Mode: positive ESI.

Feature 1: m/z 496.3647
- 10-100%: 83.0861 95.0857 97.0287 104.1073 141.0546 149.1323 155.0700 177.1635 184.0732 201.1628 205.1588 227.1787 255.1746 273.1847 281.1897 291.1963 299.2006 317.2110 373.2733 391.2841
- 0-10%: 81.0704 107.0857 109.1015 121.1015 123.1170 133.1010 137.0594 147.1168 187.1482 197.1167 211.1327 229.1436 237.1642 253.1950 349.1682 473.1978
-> By mass alone: 149.1323 C11H17+, 147.1168 C11H15+, 133.1010 C10H13+, 123.1170 C9H15+, 121.1015 C9H13+, 109.1015 C8H13+, 107.0857 C8H11+, 104.1073 C5H14NO+, 97.0287 C5H5O2+, 95.0857 C7H11+, 83.0861 C6H11+, 81.0704 C6H9+. Often a marker: 104.1073 (choline); isomers are possible. Retention time: 8.5 min.

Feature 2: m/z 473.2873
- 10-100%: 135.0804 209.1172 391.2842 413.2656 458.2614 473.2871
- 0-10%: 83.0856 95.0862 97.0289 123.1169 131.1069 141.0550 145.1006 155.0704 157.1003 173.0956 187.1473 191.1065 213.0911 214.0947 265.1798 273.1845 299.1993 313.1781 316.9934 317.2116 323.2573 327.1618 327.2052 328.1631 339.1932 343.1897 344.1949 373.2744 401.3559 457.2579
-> Ion C26H42NaO6+, likely [M+Na]+ of C26H42O6; structure open. Retention time: 8.5 min.
Fragment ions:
135.0804 C9H11O+
173.0956 C12H13O+
209.1172 C12H17O3+
265.1798 C16H25O3+
273.1845 C18H25O2+
317.2116 C20H29O3+
373.2744 C24H37O3+
413.2656 C24H38NaO4+ (loss of C2H4O2)
457.2579 C25H38NaO6+ (loss of CH4)
473.2871 C26H42NaO6+ (precursor)

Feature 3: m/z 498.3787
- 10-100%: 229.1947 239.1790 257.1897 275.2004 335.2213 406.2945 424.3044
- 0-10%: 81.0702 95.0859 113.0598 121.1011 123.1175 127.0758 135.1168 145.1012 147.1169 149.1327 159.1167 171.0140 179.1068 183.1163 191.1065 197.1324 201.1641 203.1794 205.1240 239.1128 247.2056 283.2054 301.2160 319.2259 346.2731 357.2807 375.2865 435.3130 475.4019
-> Best ion formula, uncertain: C28H52NO6+. This scan alone may not settle the call. Some main peaks are unassigned, so the spectrum may be mixed. Retention time: 8.3 min.

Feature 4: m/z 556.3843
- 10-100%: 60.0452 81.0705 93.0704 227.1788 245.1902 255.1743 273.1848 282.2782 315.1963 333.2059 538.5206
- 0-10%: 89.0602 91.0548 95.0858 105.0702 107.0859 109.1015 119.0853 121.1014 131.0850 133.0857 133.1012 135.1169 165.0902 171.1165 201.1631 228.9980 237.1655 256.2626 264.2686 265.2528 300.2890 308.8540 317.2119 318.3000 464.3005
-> Best ion formula, uncertain: C30H54NO8+. Retention time: 7.9 min.
Fragment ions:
60.0452 C2H6NO+
81.0705 C6H9+
91.0548 C7H7+
93.0704 C7H9+
95.0858 C7H11+
107.0859 C8H11+
109.1015 C8H13+
119.0853 C9H11+
121.1014 C9H13+
133.1012 C10H13+
135.1169 C10H15+
171.1165 C13H15+
227.1788 C17H23+
245.1902 C17H25O+
255.1743 C18H23O+
256.2626 C16H34NO+
264.2686 C18H34N+
273.1848 C18H25O2+
282.2782 C18H36NO+
300.2890 C18H38NO2+
318.3000 C18H40NO3+

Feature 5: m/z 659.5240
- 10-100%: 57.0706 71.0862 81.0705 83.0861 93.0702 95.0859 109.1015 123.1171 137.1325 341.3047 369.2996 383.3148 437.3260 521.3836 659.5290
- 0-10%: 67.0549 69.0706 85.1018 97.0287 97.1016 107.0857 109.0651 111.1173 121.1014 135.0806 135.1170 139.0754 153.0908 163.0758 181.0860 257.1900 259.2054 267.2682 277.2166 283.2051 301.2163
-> Formula candidates: C41H71O6+, score 0.83. The first would be C41H70O6 as [M+H]+. If C41H71O6+: fragment formulas: 521.3836 C31H53O6+, 437.3260 C26H45O5+, 383.3148 C23H43O4+, 369.2996 C22H41O4+, 341.3047 C21H41O3+, 301.2163 C20H29O2+, 283.2051 C20H27O+, 277.2166 C18H29O2+, 267.2682 C18H35O+, 259.2054 C18H27O+, 257.1900 C18H25O+, 181.0860 C10H13O3+, 153.0908 C9H13O2+, 139.0754 C8H11O2+, 137.1325 C10H17+, 135.1170 C10H15+, 135.0806 C9H11O+, 123.1171 C9H15+, 121.1014 C9H13+, 111.1173 C8H15+, 109.1015 C8H13+, 107.0857 C8H11+, 97.1016 C7H13+, 97.0287 C5H5O2+, 95.0859 C7H11+, 93.0702 C7H9+, 85.1018 C6H13+, 83.0861 C6H11+, 81.0705 C6H9+, 71.0862 C5H11+, 69.0706 C5H9+, 67.0549 C5H7+, 57.0706 C4H9+. Retention time: 7.9 min.

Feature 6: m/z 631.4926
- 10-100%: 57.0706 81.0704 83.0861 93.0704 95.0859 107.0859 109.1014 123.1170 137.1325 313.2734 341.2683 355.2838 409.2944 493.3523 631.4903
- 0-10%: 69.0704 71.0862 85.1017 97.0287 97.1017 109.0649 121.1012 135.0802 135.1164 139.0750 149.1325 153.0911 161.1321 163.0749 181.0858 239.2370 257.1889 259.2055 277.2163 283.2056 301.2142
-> Best ion formula, uncertain: C39H67O6+. Retention time: 7.9 min.
Fragment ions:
57.0706 C4H9+
69.0704 C5H9+
71.0862 C5H11+
81.0704 C6H9+
83.0861 C6H11+
85.1017 C6H13+
93.0704 C7H9+
95.0859 C7H11+
97.0287 C5H5O2+
97.1017 C7H13+
107.0859 C8H11+
109.1014 C8H13+
121.1012 C9H13+
123.1170 C9H15+
135.0802 C9H11O+
135.1164 C10H15+
137.1325 C10H17+
139.0750 C8H11O2+
153.0911 C9H13O2+
181.0858 C10H13O3+
239.2370 C16H31O+
277.2163 C18H29O2+
283.2056 C20H27O+
313.2734 C19H37O3+
341.2683 C20H37O4+
355.2838 C21H39O4+
409.2944 C24H41O5+
493.3523 C29H49O6+
631.4903 C39H67O6+ (precursor)

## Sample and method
Source: Vaccinium angustifolium
MS platform: Orbitrap Fusion
Sample: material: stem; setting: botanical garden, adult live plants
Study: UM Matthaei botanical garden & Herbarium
Keywords: Plant peptides
MassIVE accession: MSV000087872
